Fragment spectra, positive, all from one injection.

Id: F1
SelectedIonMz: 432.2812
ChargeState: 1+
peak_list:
  416.258: 6
  415.254: 27  # C18H39O10+
  296.907: 3
  221.142: 4
  202.107: 8  # C9H16NO4+
  177.112: 22  # C8H17O4+ from *CCOCCOCCOCCO
  134.091: 5
  133.086: 69  # C6H13O3+ from *CCOCCOCCO
  123.118: 6  # C9H15+
  102.092: 3
  90.064: 5
  89.060: 100  # C4H9O2+ from *CCOCCO
  87.045: 8  # C4H7O2+
  84.082: 4
Call: [M+NH4]+ of C18H38O10, probably Nonaethylene glycol, OCCOCCOCCOCCOCCOCCOCCOCCOCCO. Eluted at 3.0 min.
Structure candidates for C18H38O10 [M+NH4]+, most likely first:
- Nonaethylene glycol, OCCOCCOCCOCCOCCOCCOCCOCCOCCO (86%)
- other (14%)

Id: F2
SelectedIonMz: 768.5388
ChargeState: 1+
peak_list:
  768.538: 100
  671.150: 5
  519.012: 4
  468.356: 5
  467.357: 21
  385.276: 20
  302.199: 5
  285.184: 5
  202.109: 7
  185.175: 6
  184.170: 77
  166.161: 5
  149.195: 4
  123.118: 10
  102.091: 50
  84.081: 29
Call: By mass alone: 123.118 C9H15+, 84.081 C5H10N+. Commonly read as 84.081 (lysine or pipecolate immonium), though other structures fit. No confident formula. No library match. Eluted at 3.0 min.

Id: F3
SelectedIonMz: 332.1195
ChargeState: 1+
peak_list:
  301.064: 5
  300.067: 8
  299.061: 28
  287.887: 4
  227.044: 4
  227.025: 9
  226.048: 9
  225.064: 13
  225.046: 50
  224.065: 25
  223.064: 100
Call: Reads as siloxane background ion. Eluted at 3.0 min.

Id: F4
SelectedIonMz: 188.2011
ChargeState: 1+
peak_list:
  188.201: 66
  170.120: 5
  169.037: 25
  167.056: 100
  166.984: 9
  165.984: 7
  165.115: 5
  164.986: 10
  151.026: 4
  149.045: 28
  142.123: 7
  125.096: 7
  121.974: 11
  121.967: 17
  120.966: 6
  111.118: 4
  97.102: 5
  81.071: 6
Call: Reads as siloxane background ion. Eluted at 3.1 min.

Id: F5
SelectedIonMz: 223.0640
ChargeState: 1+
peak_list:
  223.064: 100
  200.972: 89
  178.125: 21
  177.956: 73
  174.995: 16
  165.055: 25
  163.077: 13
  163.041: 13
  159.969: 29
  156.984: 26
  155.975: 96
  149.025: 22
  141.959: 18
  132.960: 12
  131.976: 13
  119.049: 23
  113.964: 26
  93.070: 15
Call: Mass differences fit C2H4O2 to 163.041. No confident formula. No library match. Eluted at 3.1 min.

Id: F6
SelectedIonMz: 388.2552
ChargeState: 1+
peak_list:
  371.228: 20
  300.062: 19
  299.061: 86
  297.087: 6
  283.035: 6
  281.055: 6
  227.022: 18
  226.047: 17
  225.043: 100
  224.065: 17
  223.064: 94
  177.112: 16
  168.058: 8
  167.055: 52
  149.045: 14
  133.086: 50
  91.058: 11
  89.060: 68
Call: Reads as siloxane background ion. Eluted at 3.1 min.

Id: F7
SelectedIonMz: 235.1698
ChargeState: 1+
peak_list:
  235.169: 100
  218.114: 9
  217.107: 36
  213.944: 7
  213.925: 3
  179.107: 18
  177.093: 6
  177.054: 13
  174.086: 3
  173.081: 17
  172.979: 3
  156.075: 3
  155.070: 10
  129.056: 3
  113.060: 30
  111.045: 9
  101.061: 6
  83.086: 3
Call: Best ion formula, uncertain: C15H23O2+. Eluted at 3.1 min.

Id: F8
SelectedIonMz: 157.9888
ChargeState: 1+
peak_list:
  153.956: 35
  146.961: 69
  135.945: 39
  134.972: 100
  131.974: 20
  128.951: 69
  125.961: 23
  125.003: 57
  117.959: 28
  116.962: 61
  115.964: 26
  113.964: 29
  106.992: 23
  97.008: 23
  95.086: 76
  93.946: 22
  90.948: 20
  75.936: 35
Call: Reads as inorganic or metal-containing ion. Eluted at 3.2 min.

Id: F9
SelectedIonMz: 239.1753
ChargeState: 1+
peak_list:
  239.176: 100  # C13H23N2O2+ precursor
  225.046: 8
  221.169: 8
  195.125: 6
  163.075: 20
  135.119: 6  # C10H15+
  133.088: 8
  121.103: 6  # C9H13+
  109.102: 8  # C8H13+
  107.087: 6  # C8H11+
  105.034: 18  # C7H5O+
  103.039: 35
  95.086: 14  # C7H11+
  90.977: 17
  89.061: 13
  87.045: 6  # C4H7O2+
  83.086: 7  # C6H11+
  81.070: 11  # C6H9+
Call: Best ion formula, uncertain: C13H23N2O2+. This spectrum alone may not be enough to confirm it. Eluted at 3.2 min.

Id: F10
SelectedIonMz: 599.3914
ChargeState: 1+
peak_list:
  599.390: 100  # C31H55N2O9+ precursor
  499.314: 12  # C29H43N2O5+
  385.277: 10
  302.199: 7
  299.209: 9
  298.201: 41  # C16H28NO4+
  285.185: 9  # C19H25O2+
  217.129: 4
  216.123: 64  # C10H18NO4+
  202.110: 11
  185.176: 9
  184.170: 64  # C11H22NO+
  166.161: 9
  159.067: 9
  123.117: 23  # C9H15+
  102.092: 11  # C5H12NO+
  84.081: 31  # C5H10N+
  81.071: 4  # C6H9+
Call: Best ion formula, uncertain: C31H55N2O9+. Eluted at 3.2 min.

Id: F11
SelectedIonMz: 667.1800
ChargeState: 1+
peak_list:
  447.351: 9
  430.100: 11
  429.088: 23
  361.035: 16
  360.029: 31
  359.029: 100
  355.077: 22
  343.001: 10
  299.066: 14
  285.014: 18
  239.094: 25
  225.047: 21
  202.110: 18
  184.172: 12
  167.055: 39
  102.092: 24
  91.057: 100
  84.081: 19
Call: Reads as siloxane background ion. Eluted at 3.2 min.

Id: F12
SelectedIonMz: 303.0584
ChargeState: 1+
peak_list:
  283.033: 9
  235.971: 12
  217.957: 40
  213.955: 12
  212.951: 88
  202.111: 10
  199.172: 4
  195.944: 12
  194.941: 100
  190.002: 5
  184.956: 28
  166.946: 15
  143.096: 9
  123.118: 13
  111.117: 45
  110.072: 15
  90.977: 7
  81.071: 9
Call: Reads as inorganic or metal-containing ion. Eluted at 3.3 min.

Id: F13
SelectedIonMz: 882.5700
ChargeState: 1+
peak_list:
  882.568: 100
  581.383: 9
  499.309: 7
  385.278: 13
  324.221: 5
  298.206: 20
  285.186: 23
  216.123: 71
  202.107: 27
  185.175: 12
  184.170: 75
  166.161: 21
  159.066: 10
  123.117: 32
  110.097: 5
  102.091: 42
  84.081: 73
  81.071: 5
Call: By mass alone: 110.097 C7H12N+, 84.081 C5H10N+, 81.071 C6H9+. Commonly read as 84.081 (lysine or pipecolate immonium), though other structures fit. No confident formula. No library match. Eluted at 3.3 min.

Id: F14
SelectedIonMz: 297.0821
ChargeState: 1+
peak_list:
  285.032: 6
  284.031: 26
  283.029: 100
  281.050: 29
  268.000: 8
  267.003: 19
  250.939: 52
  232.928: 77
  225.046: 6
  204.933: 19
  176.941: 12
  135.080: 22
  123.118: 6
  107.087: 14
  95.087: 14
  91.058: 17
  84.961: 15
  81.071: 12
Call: Likely iron adduct ion: FeC10H25O4S+. Eluted at 3.3 min.

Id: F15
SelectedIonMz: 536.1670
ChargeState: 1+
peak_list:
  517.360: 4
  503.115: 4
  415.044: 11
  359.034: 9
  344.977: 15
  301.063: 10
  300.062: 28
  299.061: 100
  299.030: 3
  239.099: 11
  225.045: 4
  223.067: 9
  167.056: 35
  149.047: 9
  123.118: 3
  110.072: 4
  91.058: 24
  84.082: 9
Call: Reads as siloxane background ion. Eluted at 3.3 min.

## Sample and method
MS platform: Q Exactive
Run type: blank
Data set: hair follicles propimycin detection
Tags: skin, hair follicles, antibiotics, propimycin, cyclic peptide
